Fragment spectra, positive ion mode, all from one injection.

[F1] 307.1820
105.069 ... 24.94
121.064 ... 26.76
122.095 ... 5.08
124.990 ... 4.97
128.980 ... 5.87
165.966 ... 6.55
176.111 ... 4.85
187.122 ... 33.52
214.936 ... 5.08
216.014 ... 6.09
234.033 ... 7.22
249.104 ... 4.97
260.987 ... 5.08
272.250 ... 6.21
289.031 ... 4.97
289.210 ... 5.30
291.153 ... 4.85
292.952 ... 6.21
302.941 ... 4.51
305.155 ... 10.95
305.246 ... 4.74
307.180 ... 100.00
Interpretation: Ion formula probably C20H23N2O+. Elutes at 4.7 min.

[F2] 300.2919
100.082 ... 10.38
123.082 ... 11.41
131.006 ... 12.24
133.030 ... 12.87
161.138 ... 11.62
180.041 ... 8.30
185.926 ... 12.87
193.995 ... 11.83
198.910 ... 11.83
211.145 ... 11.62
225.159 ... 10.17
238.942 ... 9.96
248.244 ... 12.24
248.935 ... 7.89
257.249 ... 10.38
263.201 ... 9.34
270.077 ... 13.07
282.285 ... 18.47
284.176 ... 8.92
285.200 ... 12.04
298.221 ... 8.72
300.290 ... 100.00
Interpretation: Ion formula probably C18H38NO2+. Elutes at 7.5 min.

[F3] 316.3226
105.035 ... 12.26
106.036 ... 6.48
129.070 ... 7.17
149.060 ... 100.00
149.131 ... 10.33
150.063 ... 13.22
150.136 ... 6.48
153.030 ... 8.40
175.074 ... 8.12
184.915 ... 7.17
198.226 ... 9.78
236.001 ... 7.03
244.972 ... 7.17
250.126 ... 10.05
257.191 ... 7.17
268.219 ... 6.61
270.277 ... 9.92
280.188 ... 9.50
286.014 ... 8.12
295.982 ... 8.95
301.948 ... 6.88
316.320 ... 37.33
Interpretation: Ion formula probably C19H42NO2+. Elutes at 8.4 min.

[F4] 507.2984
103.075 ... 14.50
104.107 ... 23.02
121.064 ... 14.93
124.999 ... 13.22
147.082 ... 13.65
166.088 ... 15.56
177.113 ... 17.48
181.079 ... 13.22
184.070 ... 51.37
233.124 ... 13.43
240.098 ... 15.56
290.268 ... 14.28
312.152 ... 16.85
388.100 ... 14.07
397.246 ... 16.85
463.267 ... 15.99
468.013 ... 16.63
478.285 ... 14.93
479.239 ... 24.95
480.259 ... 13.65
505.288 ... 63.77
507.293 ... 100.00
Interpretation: Fragments with one fitting formula: 104.107 C5H14NO+. Possible markers: 104.107 (choline). No confident formula. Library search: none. Elutes at 9.7 min.

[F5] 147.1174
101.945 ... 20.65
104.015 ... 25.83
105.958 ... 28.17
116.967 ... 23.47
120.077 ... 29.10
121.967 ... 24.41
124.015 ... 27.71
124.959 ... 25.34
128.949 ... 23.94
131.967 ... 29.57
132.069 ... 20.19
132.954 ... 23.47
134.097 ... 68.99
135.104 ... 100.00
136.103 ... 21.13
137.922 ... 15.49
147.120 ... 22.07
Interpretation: Ion formula probably C11H15+. Another ion of the same compound would help confirm this. Some main peaks are unassigned, so the spectrum may be mixed. Elutes at 11.8 min.

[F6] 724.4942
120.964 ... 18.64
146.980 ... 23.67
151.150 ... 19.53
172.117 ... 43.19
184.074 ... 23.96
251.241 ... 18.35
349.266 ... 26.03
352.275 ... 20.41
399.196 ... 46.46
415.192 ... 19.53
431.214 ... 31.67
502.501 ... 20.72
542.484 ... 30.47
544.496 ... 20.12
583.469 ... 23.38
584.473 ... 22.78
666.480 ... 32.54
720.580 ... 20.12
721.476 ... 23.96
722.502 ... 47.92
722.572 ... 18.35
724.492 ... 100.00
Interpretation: Ion formula probably C38H72NNaO8P+. Another ion of the same compound would help confirm this. Elutes at 12.6 min.
Peak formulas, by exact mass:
  m/z 146.980 C2H5NaO4P+
  m/z 415.192 C20H32O7P+
  m/z 502.501 C34H64NO+
  m/z 724.492 precursor

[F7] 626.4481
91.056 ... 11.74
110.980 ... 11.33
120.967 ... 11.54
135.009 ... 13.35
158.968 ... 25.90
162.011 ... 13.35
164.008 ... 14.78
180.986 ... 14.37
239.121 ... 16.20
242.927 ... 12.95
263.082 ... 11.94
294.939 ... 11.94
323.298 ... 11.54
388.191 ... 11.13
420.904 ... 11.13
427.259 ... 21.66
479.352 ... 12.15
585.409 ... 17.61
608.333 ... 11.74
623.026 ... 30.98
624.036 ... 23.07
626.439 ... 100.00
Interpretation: Ion formula probably C31H65NO9P+. Another ion of the same compound would help confirm this. Elutes at 12.9 min.

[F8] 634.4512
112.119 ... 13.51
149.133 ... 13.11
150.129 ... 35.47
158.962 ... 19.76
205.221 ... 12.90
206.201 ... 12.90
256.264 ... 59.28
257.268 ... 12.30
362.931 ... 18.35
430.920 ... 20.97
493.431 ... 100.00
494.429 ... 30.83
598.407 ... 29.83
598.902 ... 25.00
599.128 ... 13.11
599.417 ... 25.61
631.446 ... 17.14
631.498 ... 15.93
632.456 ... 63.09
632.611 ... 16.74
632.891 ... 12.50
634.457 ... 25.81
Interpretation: Mass differences fit C2H8NO4P to 493.431. Fragments with one fitting formula: 150.129 C10H16N+, 149.133 C11H17+. No confident formula. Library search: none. Elutes at 13.0 min.

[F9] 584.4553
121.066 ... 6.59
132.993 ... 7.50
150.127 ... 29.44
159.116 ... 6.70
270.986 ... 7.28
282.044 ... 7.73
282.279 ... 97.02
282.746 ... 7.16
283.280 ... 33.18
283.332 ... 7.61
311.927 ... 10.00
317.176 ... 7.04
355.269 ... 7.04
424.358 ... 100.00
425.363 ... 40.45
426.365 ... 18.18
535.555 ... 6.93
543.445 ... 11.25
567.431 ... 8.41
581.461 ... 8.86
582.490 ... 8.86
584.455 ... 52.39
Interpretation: Candidate ion formulas, none certain: C33H62NO7+ (score 0.90, explains 72%). Top candidate: [M+H]+ of C33H61NO7. Under C33H62NO7+: assigned ions: 567.431 C33H59O7+, 317.176 C19H25O4+, 283.332 C20H43+, 282.279 C18H36NO+, 159.116 C12H15+, 150.127 C10H16N+, 121.066 C8H9O+. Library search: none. Elutes at 13.9 min.

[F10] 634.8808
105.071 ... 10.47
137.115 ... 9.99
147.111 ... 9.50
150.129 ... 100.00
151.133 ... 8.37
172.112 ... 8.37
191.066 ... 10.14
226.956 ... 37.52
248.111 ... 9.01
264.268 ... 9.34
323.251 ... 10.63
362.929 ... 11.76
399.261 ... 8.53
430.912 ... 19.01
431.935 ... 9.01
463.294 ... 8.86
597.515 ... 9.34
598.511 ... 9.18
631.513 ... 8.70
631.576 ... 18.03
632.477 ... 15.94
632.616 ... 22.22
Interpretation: Fragments with one fitting formula: 150.129 C10H16N+, 147.111 C6H15N2O2+. No confident formula. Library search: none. Elutes at 14.4 min.

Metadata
Species: Veillonella oral taxon 158
MS platform: maXis
Material: biofilm extract
Project: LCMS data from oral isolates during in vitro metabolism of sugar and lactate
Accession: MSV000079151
